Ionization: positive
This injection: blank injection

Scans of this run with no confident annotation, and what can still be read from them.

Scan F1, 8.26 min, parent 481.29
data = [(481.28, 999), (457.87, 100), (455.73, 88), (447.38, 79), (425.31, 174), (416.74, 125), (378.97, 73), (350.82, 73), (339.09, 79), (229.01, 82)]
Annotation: Best ion formula, uncertain: C28H43NaO3P+. This ion alone may not settle the call.

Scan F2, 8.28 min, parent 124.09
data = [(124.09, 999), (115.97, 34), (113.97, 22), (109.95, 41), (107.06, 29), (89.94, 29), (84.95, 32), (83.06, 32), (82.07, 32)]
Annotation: Best ion formula, uncertain: C6H10N3+. This scan alone may not settle the call.

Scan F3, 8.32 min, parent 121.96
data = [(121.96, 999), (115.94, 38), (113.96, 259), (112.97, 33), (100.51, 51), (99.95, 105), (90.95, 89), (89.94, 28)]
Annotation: Reads as inorganic or metal-containing ion. This scan alone may not settle the call. Confidence 0.61.

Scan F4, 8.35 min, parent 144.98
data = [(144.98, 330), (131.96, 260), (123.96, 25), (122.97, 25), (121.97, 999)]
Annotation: Best ion formula, uncertain: C2H7ClO3P+. This spectrum alone may not be enough to confirm it.

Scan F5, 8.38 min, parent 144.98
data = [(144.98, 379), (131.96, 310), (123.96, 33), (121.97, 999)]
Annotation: Best ion formula, uncertain: C5H2N2NaS+. This scan alone may not settle the call.

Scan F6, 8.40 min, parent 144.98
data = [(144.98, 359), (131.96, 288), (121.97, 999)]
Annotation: Best ion formula, uncertain: C5H2N2NaS+. This scan alone may not settle the call.

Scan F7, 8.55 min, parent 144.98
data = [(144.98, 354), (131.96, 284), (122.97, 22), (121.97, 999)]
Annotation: Reads as inorganic or metal-containing ion. This scan alone may not settle the call. Confidence 0.70.

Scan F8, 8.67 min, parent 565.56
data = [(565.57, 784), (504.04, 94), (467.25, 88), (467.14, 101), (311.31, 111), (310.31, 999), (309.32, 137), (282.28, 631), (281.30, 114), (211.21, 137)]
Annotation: Ion formula C36H73N2O2+; adduct and structure open. This scan alone may not settle the call.
